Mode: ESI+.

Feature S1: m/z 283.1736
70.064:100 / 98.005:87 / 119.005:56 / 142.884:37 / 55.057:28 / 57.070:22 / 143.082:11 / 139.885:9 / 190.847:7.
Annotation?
Small ions: 143.082 C6H11N2O2+, 57.070 C4H9+. No confident formula. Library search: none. Elutes at 189 s.

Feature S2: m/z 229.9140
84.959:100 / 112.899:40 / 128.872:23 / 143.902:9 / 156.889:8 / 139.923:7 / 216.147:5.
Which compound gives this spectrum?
Reads as inorganic or metal-containing ion. Estimated probability 0.80. Elutes at 191 s.

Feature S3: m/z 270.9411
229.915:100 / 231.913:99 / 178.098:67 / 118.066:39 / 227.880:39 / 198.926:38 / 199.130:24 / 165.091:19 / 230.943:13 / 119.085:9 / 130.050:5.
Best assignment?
No confident formula. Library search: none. Elutes at 192 s.

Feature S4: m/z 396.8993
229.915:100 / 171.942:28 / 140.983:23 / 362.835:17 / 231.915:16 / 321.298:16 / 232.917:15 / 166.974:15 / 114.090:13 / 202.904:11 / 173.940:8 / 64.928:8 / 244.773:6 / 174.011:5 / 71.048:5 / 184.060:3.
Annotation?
Reads as inorganic or metal-containing ion. Estimated probability 0.65. Elutes at 195 s.

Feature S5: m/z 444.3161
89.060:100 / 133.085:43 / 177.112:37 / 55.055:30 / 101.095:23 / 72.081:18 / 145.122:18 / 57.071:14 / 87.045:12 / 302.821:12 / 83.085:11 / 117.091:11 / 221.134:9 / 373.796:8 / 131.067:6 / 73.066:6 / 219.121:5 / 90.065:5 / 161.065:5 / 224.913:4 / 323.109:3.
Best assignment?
Ion formula probably C20H46NO9+. This scan alone may not settle the call. Estimated probability 0.72. Elutes at 195 s.
Fragment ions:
- m/z 55.055 C4H7+
- m/z 57.071 C4H9+
- m/z 83.085 C6H11+
- m/z 87.045 C4H7O2+
- m/z 89.060 C4H9O2+
- m/z 101.095 C6H13O+
- m/z 117.091 C6H13O2+
- m/z 133.085 C6H13O3+
- m/z 145.122 C8H17O2+
- m/z 177.112 C8H17O4+

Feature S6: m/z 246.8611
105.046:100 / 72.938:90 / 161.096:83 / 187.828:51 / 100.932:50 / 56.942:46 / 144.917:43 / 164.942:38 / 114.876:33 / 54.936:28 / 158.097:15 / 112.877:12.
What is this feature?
Reads as inorganic or metal-containing ion. Estimated probability 0.65. Elutes at 196 s.

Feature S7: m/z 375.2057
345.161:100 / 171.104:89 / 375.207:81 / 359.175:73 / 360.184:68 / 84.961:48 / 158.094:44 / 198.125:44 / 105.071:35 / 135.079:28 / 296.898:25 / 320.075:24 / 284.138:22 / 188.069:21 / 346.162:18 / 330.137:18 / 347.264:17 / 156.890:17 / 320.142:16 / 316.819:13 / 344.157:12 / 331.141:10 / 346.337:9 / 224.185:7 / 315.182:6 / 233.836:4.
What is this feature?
Ion formula probably C24H27N2O2+. Elutes at 200 s.

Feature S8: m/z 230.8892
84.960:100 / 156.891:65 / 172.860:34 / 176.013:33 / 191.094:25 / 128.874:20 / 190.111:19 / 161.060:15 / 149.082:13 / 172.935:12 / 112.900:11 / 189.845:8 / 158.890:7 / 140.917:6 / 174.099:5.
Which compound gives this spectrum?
Reads as inorganic or metal-containing ion. Estimated probability 0.80. Elutes at 203 s.

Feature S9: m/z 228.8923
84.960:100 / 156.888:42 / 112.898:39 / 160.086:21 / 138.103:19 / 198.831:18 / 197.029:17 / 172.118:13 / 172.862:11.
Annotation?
Reads as inorganic or metal-containing ion. Estimated probability 0.65. Elutes at 212 s.

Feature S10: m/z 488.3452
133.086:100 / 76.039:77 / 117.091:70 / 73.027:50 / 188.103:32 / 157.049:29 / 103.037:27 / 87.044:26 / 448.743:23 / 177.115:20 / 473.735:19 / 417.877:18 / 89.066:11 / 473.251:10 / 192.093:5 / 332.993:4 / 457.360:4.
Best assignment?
Small ions: 157.049 C7H9O4+, 117.091 C6H13O2+, 87.044 C4H7O2+, 76.039 C2H6NO2+. No confident formula. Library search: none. Elutes at 217 s.

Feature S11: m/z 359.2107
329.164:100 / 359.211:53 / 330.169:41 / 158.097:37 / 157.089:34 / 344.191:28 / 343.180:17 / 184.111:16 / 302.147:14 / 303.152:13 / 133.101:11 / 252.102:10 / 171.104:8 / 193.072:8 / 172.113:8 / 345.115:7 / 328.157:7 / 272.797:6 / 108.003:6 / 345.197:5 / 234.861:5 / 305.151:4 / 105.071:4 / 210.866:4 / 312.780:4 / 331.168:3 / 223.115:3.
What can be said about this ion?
C24H27N2O+; most likely C24H26N2O as [M+H]+. No structure assigned. This scan alone may not settle the call. Estimated probability 0.76. Elutes at 218 s.
Fragment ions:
- m/z 105.071 C8H9+
- m/z 133.101 C10H13+
- m/z 157.089 C11H11N+•
- m/z 158.097 C11H12N+
- m/z 184.111 C13H14N+
- m/z 329.164 C22H21N2O+ (loss of C2H6)
- m/z 343.180 C23H23N2O+ (loss of CH4)
- m/z 359.211 C24H27N2O+ (precursor)

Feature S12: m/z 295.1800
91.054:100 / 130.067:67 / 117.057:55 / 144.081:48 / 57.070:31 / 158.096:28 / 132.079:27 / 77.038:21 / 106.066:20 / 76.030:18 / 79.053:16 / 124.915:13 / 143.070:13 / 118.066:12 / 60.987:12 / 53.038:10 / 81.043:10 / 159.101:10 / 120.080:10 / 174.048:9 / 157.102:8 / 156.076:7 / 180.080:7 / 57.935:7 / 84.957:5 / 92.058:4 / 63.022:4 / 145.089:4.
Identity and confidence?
C19H23N2O+; most likely C19H22N2O as [M+H]+. No structure assigned. Estimated probability 0.82. Elutes at 225 s.
Fragment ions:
- m/z 53.038 C4H5+
- m/z 57.070 C4H9+
- m/z 76.030 C6H4+•
- m/z 77.038 C6H5+
- m/z 79.053 C6H7+
- m/z 91.054 C7H7+
- m/z 117.057 C8H7N+•
- m/z 120.080 C8H10N+
- m/z 144.081 C10H10N+
- m/z 158.096 C11H12N+
- m/z 180.080 C13H10N+

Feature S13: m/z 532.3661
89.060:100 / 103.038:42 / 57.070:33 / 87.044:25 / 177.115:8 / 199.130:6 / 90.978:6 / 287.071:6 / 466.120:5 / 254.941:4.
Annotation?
Small ions: 103.038 C4H7O3+, 89.060 C4H9O2+, 87.044 C4H7O2+. Commonly read as 89.060 (polyethylene glycol unit), though other structures fit. No confident formula. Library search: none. Elutes at 228 s.

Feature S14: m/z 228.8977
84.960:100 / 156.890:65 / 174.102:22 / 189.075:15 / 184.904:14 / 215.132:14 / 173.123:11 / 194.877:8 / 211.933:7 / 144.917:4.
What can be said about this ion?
Reads as inorganic or metal-containing ion. Estimated probability 0.65. Elutes at 229 s.

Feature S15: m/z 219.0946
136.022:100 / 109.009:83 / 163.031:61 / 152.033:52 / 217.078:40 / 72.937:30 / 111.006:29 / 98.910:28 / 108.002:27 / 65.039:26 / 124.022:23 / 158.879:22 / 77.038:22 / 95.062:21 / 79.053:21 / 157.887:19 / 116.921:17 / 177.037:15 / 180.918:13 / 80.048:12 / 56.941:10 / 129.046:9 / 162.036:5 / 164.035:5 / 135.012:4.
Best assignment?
C12H15N2S+; most likely C12H14N2S as [M+H]+. No structure assigned. Elutes at 232 s.

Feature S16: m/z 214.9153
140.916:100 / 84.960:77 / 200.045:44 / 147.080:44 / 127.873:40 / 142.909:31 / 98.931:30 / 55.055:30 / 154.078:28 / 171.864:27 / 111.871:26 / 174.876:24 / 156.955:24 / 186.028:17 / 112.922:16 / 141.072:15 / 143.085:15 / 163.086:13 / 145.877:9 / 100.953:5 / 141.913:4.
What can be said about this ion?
Reads as inorganic or metal-containing ion. Estimated probability 0.65. Elutes at 247 s.

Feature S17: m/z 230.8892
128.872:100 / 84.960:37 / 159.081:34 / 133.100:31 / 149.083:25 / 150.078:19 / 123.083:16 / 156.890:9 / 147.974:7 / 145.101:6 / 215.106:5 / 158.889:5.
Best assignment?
Reads as inorganic or metal-containing ion. This scan alone may not settle the call. Estimated probability 0.78. Elutes at 248 s.

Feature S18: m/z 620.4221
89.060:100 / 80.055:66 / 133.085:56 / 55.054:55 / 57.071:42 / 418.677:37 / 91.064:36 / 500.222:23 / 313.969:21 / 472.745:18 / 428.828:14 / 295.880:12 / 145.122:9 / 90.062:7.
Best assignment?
Ion formula probably C28H62NO13+. This scan alone may not settle the call. Estimated probability 0.77. Elutes at 249 s.
Fragment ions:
- m/z 55.054 C4H7+
- m/z 57.071 C4H9+
- m/z 89.060 C4H9O2+
- m/z 133.085 C6H13O3+
- m/z 145.122 C8H17O2+
Chance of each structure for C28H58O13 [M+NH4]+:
- OCCOCCOCCOCCOCCOCCCCOCCCCOCCOCCOCCOCCOCCO (9%)
- CCCCOCCOCCOCCOCCOCCOCCOCCOCCOCCOCCOCCOCCO (4%)
- none of these (87%)

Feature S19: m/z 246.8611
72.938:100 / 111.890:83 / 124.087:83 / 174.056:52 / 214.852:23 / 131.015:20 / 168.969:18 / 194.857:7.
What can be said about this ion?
Reads as inorganic or metal-containing ion. Estimated probability 0.65. Elutes at 254 s.

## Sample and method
Source: Tolypocladium inflatum
Instrument: 6545 Q-TOF LC/MS
Preparation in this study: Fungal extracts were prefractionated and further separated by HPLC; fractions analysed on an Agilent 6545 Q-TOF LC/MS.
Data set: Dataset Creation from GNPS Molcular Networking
